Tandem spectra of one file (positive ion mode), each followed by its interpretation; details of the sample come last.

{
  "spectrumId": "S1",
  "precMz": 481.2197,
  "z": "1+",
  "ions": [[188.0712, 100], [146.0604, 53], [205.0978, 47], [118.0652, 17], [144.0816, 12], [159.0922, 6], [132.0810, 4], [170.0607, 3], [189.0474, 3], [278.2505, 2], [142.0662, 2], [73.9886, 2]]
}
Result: Small ions: 144.0816 C10H10N+, 118.0652 C8H8N+. It comes off at 3.0 min.

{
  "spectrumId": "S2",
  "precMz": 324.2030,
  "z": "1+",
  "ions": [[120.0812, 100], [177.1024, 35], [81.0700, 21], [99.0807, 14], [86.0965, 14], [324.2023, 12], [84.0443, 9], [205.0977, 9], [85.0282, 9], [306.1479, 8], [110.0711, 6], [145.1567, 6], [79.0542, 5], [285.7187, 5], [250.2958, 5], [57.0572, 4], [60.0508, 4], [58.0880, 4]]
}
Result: Small ions: 120.0812 C8H10N+, 86.0965 C5H12N+, 85.0282 C4H5O2+, 84.0443 C4H6NO+, 81.0700 C6H9+, 79.0542 C6H7+. It comes off at 3.2 min.

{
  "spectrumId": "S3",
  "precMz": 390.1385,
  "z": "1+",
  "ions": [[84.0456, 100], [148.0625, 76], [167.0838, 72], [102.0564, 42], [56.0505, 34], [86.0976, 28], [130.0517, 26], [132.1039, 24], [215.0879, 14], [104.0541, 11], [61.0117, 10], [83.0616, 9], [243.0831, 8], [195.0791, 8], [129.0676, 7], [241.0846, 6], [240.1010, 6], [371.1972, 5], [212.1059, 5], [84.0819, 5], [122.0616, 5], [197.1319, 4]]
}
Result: Formula candidates: C21H20N5OS+ 0.12. Small ions: 86.0976 C5H12N+, 84.0819 C5H10N+, 84.0456 C4H6NO+, 83.0616 C4H7N2+, 56.0505 C3H6N+. It comes off at 3.3 min.

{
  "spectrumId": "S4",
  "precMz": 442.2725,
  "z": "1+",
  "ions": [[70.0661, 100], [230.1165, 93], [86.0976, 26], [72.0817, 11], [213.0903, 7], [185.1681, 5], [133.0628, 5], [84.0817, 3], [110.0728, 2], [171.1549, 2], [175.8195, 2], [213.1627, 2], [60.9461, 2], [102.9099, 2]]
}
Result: Tentative composition C25H36N3O4+. The call may need more than this one scan. Confidence 0.61. It comes off at 3.3 min.
Assigned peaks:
  70.0661 C4H8N+
  72.0817 C4H10N+
  86.0976 C5H12N+
  213.0903 C14H13O2+
  230.1165 C14H16NO2+

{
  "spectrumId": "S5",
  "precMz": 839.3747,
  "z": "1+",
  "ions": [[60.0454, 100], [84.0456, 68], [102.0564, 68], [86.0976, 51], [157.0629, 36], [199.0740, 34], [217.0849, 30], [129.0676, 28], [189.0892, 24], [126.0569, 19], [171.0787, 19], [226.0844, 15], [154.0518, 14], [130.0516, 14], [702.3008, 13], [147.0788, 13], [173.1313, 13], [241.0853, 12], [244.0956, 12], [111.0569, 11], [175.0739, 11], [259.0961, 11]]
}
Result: Small ions: 102.0564 C4H8NO2+, 86.0976 C5H12N+, 84.0456 C4H6NO+, 60.0454 C2H6NO+. It comes off at 3.3 min.

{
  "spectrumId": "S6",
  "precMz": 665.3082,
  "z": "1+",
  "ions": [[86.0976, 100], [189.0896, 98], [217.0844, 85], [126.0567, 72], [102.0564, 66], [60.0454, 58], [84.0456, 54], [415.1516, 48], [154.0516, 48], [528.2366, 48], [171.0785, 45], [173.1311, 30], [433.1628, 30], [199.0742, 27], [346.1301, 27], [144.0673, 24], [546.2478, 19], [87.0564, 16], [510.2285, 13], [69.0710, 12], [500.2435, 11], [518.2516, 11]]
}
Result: Formula candidates: C34H46N2NaO10+ 0.13. Small ions: 102.0564 C4H8NO2+, 87.0564 C3H7N2O+, 86.0976 C5H12N+, 84.0456 C4H6NO+, 69.0710 C5H9+, 60.0454 C2H6NO+. It comes off at 3.3 min.

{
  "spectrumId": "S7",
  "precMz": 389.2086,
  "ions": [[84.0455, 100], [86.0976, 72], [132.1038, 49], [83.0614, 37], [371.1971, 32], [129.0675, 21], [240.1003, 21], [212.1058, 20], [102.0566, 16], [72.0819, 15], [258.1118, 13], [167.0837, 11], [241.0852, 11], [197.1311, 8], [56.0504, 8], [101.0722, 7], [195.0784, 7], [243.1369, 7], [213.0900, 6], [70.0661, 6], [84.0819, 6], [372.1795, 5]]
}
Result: Losses from the precursor: H2O to 371.1971. Small ions: 101.0722 C4H9N2O+, 86.0976 C5H12N+, 84.0819 C5H10N+, 84.0455 C4H6NO+, 83.0614 C4H7N2+, 72.0819 C4H10N+, 70.0661 C4H8N+, 56.0504 C3H6N+. It comes off at 3.3 min.

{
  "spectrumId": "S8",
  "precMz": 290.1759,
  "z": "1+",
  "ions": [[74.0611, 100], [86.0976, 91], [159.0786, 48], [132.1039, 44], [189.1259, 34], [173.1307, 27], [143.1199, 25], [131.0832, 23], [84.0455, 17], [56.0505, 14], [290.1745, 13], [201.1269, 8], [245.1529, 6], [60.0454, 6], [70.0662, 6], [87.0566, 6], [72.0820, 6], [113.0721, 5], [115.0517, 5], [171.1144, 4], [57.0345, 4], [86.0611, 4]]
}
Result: Small ions: 113.0721 C5H9N2O+, 87.0566 C3H7N2O+, 86.0976 C5H12N+, 84.0455 C4H6NO+, 74.0611 C3H8NO+, 72.0820 C4H10N+, 70.0662 C4H8N+, 60.0454 C2H6NO+, 56.0505 C3H6N+. It comes off at 3.3 min.

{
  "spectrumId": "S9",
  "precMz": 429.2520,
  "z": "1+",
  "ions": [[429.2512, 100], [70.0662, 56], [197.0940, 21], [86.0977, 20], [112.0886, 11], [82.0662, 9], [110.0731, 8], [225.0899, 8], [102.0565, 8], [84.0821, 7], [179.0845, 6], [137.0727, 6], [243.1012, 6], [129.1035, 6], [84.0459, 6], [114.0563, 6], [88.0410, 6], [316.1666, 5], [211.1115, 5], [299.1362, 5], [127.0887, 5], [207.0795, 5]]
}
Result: Small ions: 129.1035 C6H13N2O+, 114.0563 C5H8NO2+, 86.0977 C5H12N+, 84.0821 C5H10N+, 82.0662 C5H8N+, 70.0662 C4H8N+. It comes off at 3.3 min.

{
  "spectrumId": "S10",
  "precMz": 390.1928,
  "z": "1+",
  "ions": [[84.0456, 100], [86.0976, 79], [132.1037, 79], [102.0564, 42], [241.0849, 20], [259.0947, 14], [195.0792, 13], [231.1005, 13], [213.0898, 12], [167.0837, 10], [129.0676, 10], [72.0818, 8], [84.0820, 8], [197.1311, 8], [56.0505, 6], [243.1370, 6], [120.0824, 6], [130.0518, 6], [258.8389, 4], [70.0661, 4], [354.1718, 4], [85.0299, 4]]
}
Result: Small ions: 86.0976 C5H12N+, 84.0820 C5H10N+, 84.0456 C4H6NO+, 72.0818 C4H10N+, 56.0505 C3H6N+. It comes off at 3.4 min.

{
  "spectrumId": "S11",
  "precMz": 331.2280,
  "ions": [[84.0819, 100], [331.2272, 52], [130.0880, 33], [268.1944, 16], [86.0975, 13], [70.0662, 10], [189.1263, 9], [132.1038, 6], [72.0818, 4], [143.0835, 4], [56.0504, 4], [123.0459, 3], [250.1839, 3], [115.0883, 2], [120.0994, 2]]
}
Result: Small ions: 86.0975 C5H12N+, 84.0819 C5H10N+, 70.0662 C4H8N+. It comes off at 3.4 min.

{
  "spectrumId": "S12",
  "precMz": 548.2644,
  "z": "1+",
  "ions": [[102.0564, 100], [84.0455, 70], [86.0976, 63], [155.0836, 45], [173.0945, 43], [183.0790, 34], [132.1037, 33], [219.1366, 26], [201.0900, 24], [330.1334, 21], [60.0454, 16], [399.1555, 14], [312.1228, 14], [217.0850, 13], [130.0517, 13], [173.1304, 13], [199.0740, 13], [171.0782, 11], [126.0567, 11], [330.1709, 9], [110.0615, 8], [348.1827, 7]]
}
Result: Formula candidates: C30H39NNaO7+ 0.20. Small ions: 102.0564 C4H8NO2+, 86.0976 C5H12N+, 84.0455 C4H6NO+, 60.0454 C2H6NO+. It comes off at 3.4 min.

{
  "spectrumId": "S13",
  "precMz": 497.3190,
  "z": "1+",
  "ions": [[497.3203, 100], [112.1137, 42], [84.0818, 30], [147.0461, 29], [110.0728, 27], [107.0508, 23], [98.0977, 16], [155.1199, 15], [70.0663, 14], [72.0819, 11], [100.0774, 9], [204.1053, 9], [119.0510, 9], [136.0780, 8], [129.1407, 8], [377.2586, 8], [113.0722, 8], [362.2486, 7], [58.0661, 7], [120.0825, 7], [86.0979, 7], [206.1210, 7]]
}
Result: Small ions: 113.0722 C5H9N2O+, 98.0977 C6H12N+, 84.0818 C5H10N+, 72.0819 C4H10N+, 70.0663 C4H8N+, 58.0661 C3H8N+. It comes off at 3.4 min.

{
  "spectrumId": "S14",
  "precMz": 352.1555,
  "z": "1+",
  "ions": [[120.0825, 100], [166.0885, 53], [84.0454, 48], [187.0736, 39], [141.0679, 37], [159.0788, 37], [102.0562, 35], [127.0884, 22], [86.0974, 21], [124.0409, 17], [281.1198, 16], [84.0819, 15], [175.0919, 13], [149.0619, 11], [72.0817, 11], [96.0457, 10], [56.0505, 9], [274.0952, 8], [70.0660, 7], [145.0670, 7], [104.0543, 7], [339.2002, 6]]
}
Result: Tentative composition C21H22NO4+. Much of the strong signal is not assigned to this ion. It comes off at 3.4 min.

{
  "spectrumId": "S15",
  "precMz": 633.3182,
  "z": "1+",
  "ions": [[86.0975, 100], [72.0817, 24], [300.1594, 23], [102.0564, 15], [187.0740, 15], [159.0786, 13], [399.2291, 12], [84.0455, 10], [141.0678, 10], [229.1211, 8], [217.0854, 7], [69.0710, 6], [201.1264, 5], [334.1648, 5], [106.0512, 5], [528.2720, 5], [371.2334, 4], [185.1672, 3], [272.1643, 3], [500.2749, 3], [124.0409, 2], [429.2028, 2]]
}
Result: Small ions: 86.0975 C5H12N+, 84.0455 C4H6NO+, 72.0817 C4H10N+, 69.0710 C5H9+. It comes off at 3.4 min.

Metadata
Organism or sample type: Mus musculus
Acquired on: Q Exactive
Study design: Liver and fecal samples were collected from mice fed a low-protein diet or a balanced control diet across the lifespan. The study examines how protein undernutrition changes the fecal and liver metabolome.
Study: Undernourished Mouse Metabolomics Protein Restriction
